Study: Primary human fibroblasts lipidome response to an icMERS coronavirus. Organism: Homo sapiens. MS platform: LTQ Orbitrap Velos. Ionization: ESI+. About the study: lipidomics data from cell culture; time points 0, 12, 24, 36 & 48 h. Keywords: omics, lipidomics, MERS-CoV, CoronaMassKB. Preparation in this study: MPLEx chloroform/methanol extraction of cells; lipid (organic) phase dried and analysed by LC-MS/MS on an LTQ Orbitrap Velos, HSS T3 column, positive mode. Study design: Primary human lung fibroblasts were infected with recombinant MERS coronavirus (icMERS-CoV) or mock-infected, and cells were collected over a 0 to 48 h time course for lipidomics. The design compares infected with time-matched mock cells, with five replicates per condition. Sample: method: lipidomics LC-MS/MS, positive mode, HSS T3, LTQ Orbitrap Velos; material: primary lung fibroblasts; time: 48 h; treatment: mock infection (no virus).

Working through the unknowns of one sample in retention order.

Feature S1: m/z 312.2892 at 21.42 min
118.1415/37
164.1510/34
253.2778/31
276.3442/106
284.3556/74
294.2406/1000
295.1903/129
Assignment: Best ion formula, uncertain: C19H38NO2+. Some main peaks are unassigned, so the spectrum may be mixed.

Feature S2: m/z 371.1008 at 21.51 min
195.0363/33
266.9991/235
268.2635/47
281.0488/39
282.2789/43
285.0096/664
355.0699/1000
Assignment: Reads as siloxane background ion. This scan alone may not settle the call. (p = 0.93)

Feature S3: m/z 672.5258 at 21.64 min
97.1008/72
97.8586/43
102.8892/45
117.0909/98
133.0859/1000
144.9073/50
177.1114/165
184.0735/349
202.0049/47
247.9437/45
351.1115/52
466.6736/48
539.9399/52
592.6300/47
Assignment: Low-mass fragments fit 133.0859 C6H13O3+, 117.0909 C6H13O2+, 97.1008 C7H13+. Possible markers: 133.0859 (polyethylene glycol unit).

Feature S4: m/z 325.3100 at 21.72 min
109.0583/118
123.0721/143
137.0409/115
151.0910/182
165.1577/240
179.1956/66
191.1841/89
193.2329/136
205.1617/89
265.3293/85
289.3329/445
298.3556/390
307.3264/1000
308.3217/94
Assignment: The ion is C21H41O2+. This scan alone may not settle the call. Some main peaks are unassigned, so the spectrum may be mixed.

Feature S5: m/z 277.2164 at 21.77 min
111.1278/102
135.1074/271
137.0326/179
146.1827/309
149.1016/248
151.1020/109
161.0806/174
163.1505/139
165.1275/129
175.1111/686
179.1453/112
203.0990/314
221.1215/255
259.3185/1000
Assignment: The ion is C18H29O2+. This scan alone may not settle the call. Some main peaks are unassigned, so the spectrum may be mixed.

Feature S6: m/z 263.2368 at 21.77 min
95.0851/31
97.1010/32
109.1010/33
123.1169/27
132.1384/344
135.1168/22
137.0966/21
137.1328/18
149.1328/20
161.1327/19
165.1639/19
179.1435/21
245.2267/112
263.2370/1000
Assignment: The ion is C18H31O+.

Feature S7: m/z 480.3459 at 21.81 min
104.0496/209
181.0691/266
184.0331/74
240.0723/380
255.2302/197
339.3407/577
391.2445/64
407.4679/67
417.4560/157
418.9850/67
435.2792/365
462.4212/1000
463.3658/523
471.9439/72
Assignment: The ion is C24H51NO6P+. This scan alone may not settle the call.

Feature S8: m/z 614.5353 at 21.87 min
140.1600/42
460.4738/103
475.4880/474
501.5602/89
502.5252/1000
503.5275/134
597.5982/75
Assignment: Best ion formula, uncertain: C36H72NO6+. This scan alone may not settle the call. Some main peaks are unassigned, so the spectrum may be mixed.

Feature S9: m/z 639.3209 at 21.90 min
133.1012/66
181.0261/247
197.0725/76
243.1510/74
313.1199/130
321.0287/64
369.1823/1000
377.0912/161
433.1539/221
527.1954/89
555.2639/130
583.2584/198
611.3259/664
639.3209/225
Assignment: Mass differences fit CO to 611.3259, C4H8 to 583.2584. Formula candidates: C33H53O8P2+, score 0.56. If right, neutral C33H52O8P2, [M+H]+. Under C33H53O8P2+: assigned ions: 611.3259 C32H53O7P2+, 583.2584 C29H45O8P2+, 555.2639 C28H45O7P2+, 527.1954 C25H37O8P2+, 433.1539 C19H31O7P2+, 377.0912 C15H23O7P2+, 369.1823 C19H30O5P+, 321.0287 C11H15O7P2+, 313.1199 C15H22O5P+, 181.0261 C5H10O5P+, 133.1012 C10H13+.

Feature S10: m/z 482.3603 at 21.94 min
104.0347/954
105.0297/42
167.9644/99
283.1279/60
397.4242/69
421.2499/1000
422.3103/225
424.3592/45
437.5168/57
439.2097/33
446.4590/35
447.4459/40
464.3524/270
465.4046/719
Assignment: The ion is C24H53NO6P+. This scan alone may not settle the call. Some main peaks are unassigned, so the spectrum may be mixed.

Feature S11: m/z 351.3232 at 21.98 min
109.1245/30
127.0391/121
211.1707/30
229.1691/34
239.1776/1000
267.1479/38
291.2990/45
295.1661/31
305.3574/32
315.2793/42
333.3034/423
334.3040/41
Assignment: Best ion formula, uncertain: C19H39N6+. This scan alone may not settle the call. Some main peaks are unassigned, so the spectrum may be mixed.

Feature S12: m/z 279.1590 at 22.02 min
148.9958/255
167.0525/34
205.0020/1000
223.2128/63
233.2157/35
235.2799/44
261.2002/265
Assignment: The ion is C16H23O4+. This scan alone may not settle the call. Some main peaks are unassigned, so the spectrum may be mixed.

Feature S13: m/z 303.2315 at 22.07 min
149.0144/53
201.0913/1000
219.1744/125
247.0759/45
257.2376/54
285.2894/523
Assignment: The ion is C20H31O2+. This scan alone may not settle the call. Some main peaks are unassigned, so the spectrum may be mixed.

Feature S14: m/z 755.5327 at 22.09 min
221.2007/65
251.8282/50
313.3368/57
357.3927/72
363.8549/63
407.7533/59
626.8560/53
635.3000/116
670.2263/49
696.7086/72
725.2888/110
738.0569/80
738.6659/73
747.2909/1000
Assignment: Best ion formula, uncertain: C41H76N2O8P+. Some main peaks are unassigned, so the spectrum may be mixed.

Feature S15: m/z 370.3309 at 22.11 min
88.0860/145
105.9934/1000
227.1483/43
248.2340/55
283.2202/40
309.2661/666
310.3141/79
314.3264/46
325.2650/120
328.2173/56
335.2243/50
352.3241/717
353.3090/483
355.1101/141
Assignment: Best ion formula, uncertain: C22H44NO3+.

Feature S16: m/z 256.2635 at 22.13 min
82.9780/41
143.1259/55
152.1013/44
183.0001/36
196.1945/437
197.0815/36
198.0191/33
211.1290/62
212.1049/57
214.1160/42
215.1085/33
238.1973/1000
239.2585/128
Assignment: Best ion formula, uncertain: C16H34NO+. Some main peaks are unassigned, so the spectrum may be mixed.

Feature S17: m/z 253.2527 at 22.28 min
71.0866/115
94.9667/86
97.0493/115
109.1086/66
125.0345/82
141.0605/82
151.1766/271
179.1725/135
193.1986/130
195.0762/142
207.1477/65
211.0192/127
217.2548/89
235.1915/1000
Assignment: The ion is C17H33O+. This scan alone may not settle the call. Some main peaks are unassigned, so the spectrum may be mixed.

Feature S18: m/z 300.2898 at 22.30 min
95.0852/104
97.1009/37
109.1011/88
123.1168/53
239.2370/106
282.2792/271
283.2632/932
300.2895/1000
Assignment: Likely Palmitoylethanolamide, CCCCCCCCCCCCCCCC(=O)NCCO or a close isomer (C18H37NO2, [M+H]+). Class: Organonitrogen compounds. (p = 0.75).
Annotated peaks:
95.0852 C7H11+
97.1009 C7H13+
109.1011 C8H13+
123.1168 C9H15+
239.2370 C16H31O+ (loss of C2H7NO)
282.2792 C18H36NO+ (loss of H2O)
283.2632 C18H35O2+ (loss of NH3)
300.2895 C18H38NO2+ (precursor)
Ranked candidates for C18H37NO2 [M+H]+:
Palmitoylethanolamide, CCCCCCCCCCCCCCCC(=O)NCCO, p=0.75
2-aminoethyl hexadecanoate, CCCCCCCCCCCCCCCC(=O)OCCN, p=0.04
not listed, p=0.21

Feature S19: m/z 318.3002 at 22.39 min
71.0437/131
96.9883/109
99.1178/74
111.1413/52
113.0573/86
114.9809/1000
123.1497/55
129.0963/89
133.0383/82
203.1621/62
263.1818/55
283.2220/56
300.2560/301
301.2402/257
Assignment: Best ion formula, uncertain: C18H40NO3+. Some main peaks are unassigned, so the spectrum may be mixed.

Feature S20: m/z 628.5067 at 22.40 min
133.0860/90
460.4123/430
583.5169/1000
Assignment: Low-mass fragments fit 133.0860 C6H13O3+. Formula candidates: C36H71NO5P+, score 0.15.

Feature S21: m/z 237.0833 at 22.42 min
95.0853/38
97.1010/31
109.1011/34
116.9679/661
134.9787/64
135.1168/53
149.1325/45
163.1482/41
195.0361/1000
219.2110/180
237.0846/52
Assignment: Likely calcium adduct ion: CaC8H21O3S+. (p = 0.93)

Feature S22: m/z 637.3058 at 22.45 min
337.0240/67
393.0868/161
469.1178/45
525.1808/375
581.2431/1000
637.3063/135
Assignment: Mass differences fit C4H8 to 581.2431. Formula candidates: C29H49O15+, score 0.88. If right, neutral C29H48O15, [M+H]+. Under C29H49O15+: main product ions: 581.2431 C25H41O15+, 525.1808 C21H33O15+, 469.1178 C17H25O15+, 393.0868 C11H21O15+, 337.0240 C7H13O15+.

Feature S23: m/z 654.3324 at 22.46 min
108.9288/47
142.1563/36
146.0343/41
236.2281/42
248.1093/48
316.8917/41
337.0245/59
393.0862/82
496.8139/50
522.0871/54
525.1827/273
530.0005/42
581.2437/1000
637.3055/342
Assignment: Best ion formula, uncertain: C33H54NO8P2+. (p = 0.58).
Annotated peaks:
393.0862 C15H23O8P2+
581.2437 C29H43O8P2+ (loss of C4H11N)
637.3055 C33H51O8P2+ (loss of NH3)
Ranked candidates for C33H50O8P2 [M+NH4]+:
CC(C)(C)c1ccc(OP2(=O)OCC3(CO2)COP(=O)(Oc2ccc(C(C)(C)C)cc2C(C)(C)C)OC3)c(C(C)(C)C)c1, p=0.25
not listed, p=0.75

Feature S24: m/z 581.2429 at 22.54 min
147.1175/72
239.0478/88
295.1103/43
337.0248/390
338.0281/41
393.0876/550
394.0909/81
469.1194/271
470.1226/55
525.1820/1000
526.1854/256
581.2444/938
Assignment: Mass differences fit C4H8 to 525.1820. Low-mass fragments fit 147.1175 C11H15+.

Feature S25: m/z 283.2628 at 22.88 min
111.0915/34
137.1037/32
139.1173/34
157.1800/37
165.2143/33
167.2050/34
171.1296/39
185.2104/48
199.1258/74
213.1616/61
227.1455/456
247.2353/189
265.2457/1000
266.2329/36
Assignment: Best ion formula, uncertain: C18H35O2+. Some main peaks are unassigned, so the spectrum may be mixed.

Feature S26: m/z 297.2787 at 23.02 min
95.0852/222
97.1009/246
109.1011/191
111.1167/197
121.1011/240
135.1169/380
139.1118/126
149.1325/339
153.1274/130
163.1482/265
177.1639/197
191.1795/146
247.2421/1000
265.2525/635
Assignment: C19H37O2+; most likely C19H36O2 as [M+H]+. No structure assigned. Class: Fatty Acyls. (p = 0.97).
Annotated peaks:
95.0852 C7H11+
97.1009 C7H13+
109.1011 C8H13+
111.1167 C8H15+
121.1011 C9H13+
135.1169 C10H15+
139.1118 C9H15O+
149.1325 C11H17+
153.1274 C10H17O+
163.1482 C12H19+
247.2421 C18H31+ (loss of CH6O2)
265.2525 C18H33O+ (loss of CH4O)

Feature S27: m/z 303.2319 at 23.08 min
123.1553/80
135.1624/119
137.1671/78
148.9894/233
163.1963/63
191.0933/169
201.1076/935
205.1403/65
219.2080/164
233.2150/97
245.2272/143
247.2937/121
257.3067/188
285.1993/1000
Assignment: The ion is C20H31O2+. This scan alone may not settle the call. Some main peaks are unassigned, so the spectrum may be mixed.

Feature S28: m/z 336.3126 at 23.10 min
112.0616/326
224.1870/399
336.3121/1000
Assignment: [M+H]+ of C19H37N5; best candidate, uncertain: CC(C)(C)CC(C)(C)Nc1ncnc(NC(C)(C)CC(C)(C)C)n1. Class: Triazines. (p = 0.51).
Annotated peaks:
224.1870 C11H22N5+
336.3121 C19H38N5+ (precursor)
Ranked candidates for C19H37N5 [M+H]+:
CC(C)(C)CC(C)(C)Nc1ncnc(NC(C)(C)CC(C)(C)C)n1, p=0.51
2-N,4-N-bis(2-ethylhexyl)-1,3,5-triazine-2,4-diamine, CCCCC(CC)CNc1ncnc(NCC(CC)CCCC)n1, p=0.06
CCC(C)(C)C(C)(C)Nc1ncnc(NC(C)(C)C(C)(C)CC)n1, p=0.03
not listed, p=0.40

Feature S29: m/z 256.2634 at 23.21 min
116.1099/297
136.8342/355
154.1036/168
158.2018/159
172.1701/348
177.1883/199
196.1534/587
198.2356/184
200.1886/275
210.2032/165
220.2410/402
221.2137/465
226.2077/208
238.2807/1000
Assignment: Best ion formula, uncertain: C16H34NO+. Some main peaks are unassigned, so the spectrum may be mixed.
